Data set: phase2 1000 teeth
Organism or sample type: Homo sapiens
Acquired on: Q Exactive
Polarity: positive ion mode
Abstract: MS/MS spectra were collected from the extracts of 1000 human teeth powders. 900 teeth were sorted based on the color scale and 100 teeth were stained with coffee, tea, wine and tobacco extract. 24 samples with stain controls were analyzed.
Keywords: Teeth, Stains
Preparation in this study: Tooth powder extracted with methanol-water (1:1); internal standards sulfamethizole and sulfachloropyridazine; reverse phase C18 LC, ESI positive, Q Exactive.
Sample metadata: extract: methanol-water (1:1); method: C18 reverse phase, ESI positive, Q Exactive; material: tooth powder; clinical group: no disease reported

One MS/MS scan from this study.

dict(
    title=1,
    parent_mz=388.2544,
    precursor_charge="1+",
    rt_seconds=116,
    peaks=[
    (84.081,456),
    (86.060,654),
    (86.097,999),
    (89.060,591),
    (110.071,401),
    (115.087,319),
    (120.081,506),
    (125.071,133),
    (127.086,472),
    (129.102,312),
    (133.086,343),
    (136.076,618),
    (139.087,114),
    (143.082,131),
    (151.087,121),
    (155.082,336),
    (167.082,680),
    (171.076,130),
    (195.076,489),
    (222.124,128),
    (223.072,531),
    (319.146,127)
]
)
Composition C16H38NO9+; not identified further. A better scan would help confirm this.
